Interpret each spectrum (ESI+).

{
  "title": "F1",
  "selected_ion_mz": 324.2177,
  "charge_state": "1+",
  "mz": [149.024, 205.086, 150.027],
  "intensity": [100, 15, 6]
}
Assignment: [M+NH4]+ of C18H26O4; a weak lead is 2-O-(3-methylbutyl) 1-O-pentyl benzene-1,2-dicarboxylate, CCCCCOC(=O)c1ccccc1C(=O)OCCC(C)C or something close to it. Class: Benzene and substituted derivatives. Confidence 0.51. Elutes at 14.1 min.
Peaks: 149.024: C8H5O3+

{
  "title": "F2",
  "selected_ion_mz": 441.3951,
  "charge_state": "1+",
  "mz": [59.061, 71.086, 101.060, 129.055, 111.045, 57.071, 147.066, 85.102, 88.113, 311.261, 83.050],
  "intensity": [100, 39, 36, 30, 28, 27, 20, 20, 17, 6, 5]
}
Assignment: Ion C27H53O4+, likely [M+H]+ of C27H52O4; structure open. Confidence 0.90. Elutes at 14.1 min.
Peaks: 311.261: C19H35O3+; 147.066: C6H11O4+; 129.055: C6H9O3+; 111.045: C6H7O2+; 101.060: C5H9O2+; 85.102: C6H13+; 83.050: C5H7O+; 71.086: C5H11+; 57.071: C4H9+
Chance of each structure for C27H52O4 [M+H]+: CCCCCCCCCCCCCOC(=O)CCCCC(=O)OCCCCCCCC (in silico), p=0.14; none of these, p=0.86

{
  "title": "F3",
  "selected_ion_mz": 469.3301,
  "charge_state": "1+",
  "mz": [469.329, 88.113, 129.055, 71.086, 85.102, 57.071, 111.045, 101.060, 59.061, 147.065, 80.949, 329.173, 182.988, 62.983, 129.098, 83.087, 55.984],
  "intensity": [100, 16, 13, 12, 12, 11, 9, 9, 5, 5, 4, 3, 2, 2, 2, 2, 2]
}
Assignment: Best ion formula, uncertain: C28H46NaO4+. Another ion of the same compound would help confirm this. Confidence 0.69. Elutes at 14.2 min.
Peaks: 469.329: C28H46NaO4+ precursor; 329.173: C18H26NaO4+; 147.065: C6H11O4+; 129.055: C6H9O3+; 111.045: C6H7O2+; 101.060: C5H9O2+; 85.102: C6H13+; 83.087: C6H11+; 71.086: C5H11+; 57.071: C4H9+

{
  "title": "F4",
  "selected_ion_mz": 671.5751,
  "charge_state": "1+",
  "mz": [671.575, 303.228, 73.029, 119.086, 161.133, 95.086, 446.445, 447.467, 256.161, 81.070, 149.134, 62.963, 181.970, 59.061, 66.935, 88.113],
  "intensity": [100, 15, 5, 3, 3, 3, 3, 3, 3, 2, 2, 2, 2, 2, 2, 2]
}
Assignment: Composition C45H76NaO2+; not identified further. A better scan would help confirm this. Elutes at 14.2 min.

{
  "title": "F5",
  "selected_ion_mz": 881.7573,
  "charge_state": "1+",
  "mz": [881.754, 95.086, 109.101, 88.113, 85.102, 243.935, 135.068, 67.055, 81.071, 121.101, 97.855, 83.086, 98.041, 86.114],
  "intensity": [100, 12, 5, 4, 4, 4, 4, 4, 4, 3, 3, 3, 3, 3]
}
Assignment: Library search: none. No formula scored well. Small ions: 121.101 C9H13+, 109.101 C8H13+, 95.086 C7H11+, 88.113 C5H14N+, 85.102 C6H13+, 83.086 C6H11+, 81.071 C6H9+, 67.055 C5H7+. Elutes at 14.2 min.

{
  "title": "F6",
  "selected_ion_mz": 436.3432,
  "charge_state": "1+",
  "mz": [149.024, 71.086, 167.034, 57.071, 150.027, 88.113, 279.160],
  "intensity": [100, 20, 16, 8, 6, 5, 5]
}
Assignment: Ion C26H46NO4+, likely [M+NH4]+ of C26H42O4; structure open. Class: Benzene and substituted derivatives. Confidence 0.92. Elutes at 14.2 min.
Peaks: 279.160: C16H23O4+; 167.034: C8H7O4+; 149.024: C8H5O3+; 71.086: C5H11+; 57.071: C4H9+
Chance of each structure for C26H42O4 [M+NH4]+: Dinonyl phthalate, CCCCCCCCCOC(=O)c1ccccc1C(=O)OCCCCCCCCC, p=0.11; Octyl decyl phthalate, CCCCCCCCCCOC(=O)c1ccccc1C(=O)OCCCCCCCC, p=0.05; 1-O-heptyl 2-O-undecyl benzene-1,2-dicarboxylate, CCCCCCCCCCCOC(=O)c1ccccc1C(=O)OCCCCCCC, p=0.04; bis(2-ethylheptyl) benzene-1,2-dicarboxylate, CCCCCC(CC)COC(=O)c1ccccc1C(=O)OCC(CC)CCCCC, p=0.03; none of these, p=0.77

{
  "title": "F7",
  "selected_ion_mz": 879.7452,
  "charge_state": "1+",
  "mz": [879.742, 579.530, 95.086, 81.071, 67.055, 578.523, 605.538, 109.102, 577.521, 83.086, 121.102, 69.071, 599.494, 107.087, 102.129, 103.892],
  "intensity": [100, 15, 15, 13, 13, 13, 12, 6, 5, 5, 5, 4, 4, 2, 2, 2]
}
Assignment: Best ion formula, uncertain: C55H100NaO6+. Class: Glycerolipids. A better scan would help confirm this. Confidence 0.87. Elutes at 14.2 min.
Peaks: 879.742: C55H100NaO6+ precursor; 121.102: C9H13+; 109.102: C8H13+; 107.087: C8H11+; 95.086: C7H11+; 83.086: C6H11+; 81.071: C6H9+; 69.071: C5H9+; 67.055: C5H7+

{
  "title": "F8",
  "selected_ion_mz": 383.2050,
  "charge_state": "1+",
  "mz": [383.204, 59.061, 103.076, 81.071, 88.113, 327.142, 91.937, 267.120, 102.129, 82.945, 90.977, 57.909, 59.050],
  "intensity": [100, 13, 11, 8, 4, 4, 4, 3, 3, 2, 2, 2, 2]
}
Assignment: Best ion formula, uncertain: C18H32NaO7+. Elutes at 14.2 min.

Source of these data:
Organism or sample type: Homo sapiens
Extract: chloroform/methanol (2:1)
Material: plasma
Project: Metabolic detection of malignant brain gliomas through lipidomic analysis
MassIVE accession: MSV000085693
